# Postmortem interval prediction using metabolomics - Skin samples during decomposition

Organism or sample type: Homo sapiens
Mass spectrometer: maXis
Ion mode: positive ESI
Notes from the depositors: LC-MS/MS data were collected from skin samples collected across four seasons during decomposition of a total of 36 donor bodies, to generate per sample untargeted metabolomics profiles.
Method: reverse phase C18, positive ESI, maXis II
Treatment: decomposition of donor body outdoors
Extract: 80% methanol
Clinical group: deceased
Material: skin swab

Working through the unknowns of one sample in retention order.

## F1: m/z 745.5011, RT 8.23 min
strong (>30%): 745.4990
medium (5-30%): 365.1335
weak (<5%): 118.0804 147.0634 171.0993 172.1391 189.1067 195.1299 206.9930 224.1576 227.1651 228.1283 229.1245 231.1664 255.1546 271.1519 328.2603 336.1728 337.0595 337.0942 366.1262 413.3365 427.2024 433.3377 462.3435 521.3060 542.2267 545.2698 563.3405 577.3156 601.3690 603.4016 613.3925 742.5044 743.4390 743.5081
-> Ion formula probably C38H74NaO12+. This ion alone may not settle the call.

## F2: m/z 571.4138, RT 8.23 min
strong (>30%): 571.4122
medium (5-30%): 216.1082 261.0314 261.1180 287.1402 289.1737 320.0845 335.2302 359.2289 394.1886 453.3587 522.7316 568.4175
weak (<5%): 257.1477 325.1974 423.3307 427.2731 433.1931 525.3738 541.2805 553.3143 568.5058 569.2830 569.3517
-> Ion formula probably C30H60NaO8+. This ion alone may not settle the call.

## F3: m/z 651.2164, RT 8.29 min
strong (>30%): 337.1027
medium (5-30%): 171.1382 [C10H19O2+] 227.2001 338.1135
weak (<5%): 133.0907 161.1227 167.1339 169.1150 183.1007 195.1528 199.1725 228.1944 233.0790 236.2336 243.1276 255.1344 259.1820 293.1930 295.2396 303.0857 307.2538 336.1881 337.0435 337.3322 338.0002 339.0496 341.3776 355.1320 371.2018 393.1985 401.1647 406.2645 477.3277 591.2830 648.4481 649.5276
-> Ion formula probably C36H36NaO10+. This scan alone may not settle the call. Confidence 0.81.

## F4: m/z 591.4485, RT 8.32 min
strong (>30%): 171.1384 [C10H19O2+] 227.1985 [C14H27O2+]
medium (5-30%): 172.1430 228.2035
weak (<5%): 81.0713 91.0520 184.1839 199.1303 200.1587 216.1591 229.2153 262.9557 272.2332 311.2573 337.1058 350.1872 359.2934 365.1367 379.3204 501.1970 588.4012 589.4013
-> Ion formula probably C32H63O9+. This ion alone may not settle the call. Confidence 0.63.

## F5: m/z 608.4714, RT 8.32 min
strong (>30%): 171.1372 [C10H19O2+] 227.2009 [C14H27O2+] 608.4736 [C32H66NO9+ (precursor)]
medium (5-30%): 172.1435 178.1257 199.1708 [C12H23O2+] 227.1544 228.2052 233.2183 262.1911 262.2516 [C18H32N+] 333.2635 [C18H37O5+] 551.8975
weak (<5%): 173.1432 207.9931 223.2778 229.2130 252.1113 252.1294 256.2185 262.2184 [C17H28NO+] 263.2574 271.0216 271.2274 [C16H31O3+] 293.2249 [C22H29+] 335.2319 337.1318 377.2652 380.3528 408.4836 436.2239 517.1834 518.3556 560.5367 572.5433 574.5818
-> Likely CCCCCCCCCCCC(=O)OCCOCCOCCOCCOCCOCCOC(=O)CCCCCCC or a close isomer (C32H62O9, [M+NH4]+). This scan alone may not settle the call. Confidence 0.70.
Possible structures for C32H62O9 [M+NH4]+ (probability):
  CCCCCCCCCCCC(=O)OCCOCCOCCOCCOCCOCCOC(=O)CCCCCCC: 70%
  CCCCCCCCCCCC(=O)OCCOCCOCCOCCOCCOCCOC(=O)C(CC)CCCC: 4%
  other: 26%

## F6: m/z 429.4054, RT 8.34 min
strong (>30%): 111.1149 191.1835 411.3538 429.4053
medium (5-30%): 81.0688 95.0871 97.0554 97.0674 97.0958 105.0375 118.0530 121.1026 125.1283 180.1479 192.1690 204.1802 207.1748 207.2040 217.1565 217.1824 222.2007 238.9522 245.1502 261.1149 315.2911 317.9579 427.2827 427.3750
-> Fragments with one fitting formula: 121.1026 C9H13+, 95.0871 C7H11+. Formula: undetermined. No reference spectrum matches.

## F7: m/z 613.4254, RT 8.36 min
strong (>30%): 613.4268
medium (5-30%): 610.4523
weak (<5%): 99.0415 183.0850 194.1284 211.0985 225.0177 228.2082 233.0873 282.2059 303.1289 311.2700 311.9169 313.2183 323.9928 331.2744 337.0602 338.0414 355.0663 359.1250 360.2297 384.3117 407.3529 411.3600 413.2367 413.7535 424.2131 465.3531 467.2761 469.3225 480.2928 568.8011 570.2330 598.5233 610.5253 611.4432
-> Ion formula probably C32H62NaO9+. This ion alone may not settle the call.

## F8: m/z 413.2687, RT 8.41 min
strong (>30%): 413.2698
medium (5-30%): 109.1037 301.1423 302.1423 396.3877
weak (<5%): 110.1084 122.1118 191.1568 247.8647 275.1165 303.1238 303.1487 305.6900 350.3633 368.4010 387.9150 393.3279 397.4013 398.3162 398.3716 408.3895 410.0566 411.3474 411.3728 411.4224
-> Ion formula probably C24H38NaO4+. This scan alone may not settle the call.

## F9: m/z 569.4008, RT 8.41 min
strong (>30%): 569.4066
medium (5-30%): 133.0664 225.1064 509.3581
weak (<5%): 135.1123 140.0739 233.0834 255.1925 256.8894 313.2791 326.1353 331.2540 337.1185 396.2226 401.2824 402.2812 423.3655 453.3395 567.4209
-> The ion is C30H58NaO8+. This ion alone may not settle the call.

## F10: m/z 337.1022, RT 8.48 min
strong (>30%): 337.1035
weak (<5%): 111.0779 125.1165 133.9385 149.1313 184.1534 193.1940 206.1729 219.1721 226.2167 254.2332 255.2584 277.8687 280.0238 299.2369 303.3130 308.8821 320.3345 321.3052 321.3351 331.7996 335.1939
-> Ion formula probably C18H18NaO5+. This ion alone may not settle the call.

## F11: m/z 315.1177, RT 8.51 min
strong (>30%): 149.0599 [C9H9O2+]
medium (5-30%): 243.9051 279.2269 313.2861 313.3153
-> Likely formula C16H20O5 ([M+Na]+, ion C16H20NaO5+). This scan alone may not settle the call. Confidence 0.75.
Possible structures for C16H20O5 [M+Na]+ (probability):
  2-[2-(2-prop-2-ynoxyethoxy)ethoxy]ethyl benzoate, C#CCOCCOCCOCCOC(=O)c1ccccc1: 31%
  other: 69%

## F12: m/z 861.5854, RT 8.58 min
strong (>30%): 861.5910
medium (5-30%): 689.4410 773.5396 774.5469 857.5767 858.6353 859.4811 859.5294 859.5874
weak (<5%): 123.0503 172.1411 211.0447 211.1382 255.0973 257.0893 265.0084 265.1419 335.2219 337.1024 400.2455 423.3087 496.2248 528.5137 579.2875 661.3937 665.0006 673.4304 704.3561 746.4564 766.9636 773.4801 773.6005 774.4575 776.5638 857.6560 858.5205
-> The ion is C44H86NaO14+. This ion alone may not settle the call.

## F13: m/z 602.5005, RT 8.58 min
strong (>30%): 226.2142 [C14H28NO+]
medium (5-30%): 171.0615 198.1876 227.1899 227.2232 228.2074 254.2496 [C16H32NO+] 272.1829 [C14H26NO4+] 279.2270 393.2625 420.3412 434.1620 602.5042 [C34H68NO7+ (precursor)]
weak (<5%): 93.0695 198.1661 199.1766 239.1673 261.0970 261.1819 283.2764 307.1107 337.0890 364.7811 365.1337 368.2747 383.3286 391.1935 411.3480 420.2925 444.3515 467.3245 541.3834 582.4870 594.7153 600.3527 600.3999
-> Ion formula probably C34H68NO7+. This scan alone may not settle the call. Confidence 0.89.

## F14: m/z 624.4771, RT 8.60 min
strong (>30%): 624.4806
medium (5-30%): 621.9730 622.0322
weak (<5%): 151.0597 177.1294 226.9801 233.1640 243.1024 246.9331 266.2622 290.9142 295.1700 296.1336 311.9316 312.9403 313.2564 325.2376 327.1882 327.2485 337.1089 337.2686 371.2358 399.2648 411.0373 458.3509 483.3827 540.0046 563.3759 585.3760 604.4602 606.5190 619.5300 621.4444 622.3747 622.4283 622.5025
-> Ion formula probably C34H67NNaO7+. This ion alone may not settle the call.

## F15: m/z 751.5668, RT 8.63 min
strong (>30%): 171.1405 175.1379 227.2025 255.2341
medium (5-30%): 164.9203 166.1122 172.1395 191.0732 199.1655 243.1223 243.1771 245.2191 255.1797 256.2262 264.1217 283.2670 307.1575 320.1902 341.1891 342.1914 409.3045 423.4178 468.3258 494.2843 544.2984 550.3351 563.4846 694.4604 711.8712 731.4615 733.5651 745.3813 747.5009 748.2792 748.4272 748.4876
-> Ion formula probably C44H79O9+. This ion alone may not settle the call. Some main peaks are unassigned, so the spectrum may be mixed.

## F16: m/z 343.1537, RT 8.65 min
strong (>30%): 163.0753 [C10H11O2+ (piece *CC(C)OC(=O)c1ccccc1)]
medium (5-30%): 105.0334 [C7H5O+ benzoyl] 123.0447 [C7H7O2+ (piece *OC(=O)c1ccccc1)] 164.0720 165.1500 181.1373 221.1973 300.9907
-> Likely Di(propylene glycol) dibenzoate, CC(COCC(C)OC(=O)c1ccccc1)OC(=O)c1ccccc1 (C20H22O5, [M+H]+). This scan alone may not settle the call. Confidence 0.76.
Possible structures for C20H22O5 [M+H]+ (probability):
  Di(propylene glycol) dibenzoate, CC(COCC(C)OC(=O)c1ccccc1)OC(=O)c1ccccc1: 76%
  2-(2-benzoyloxypropoxy)propyl benzoate, CC(COC(=O)c1ccccc1)OCC(C)OC(=O)c1ccccc1: 3%
  other: 21%
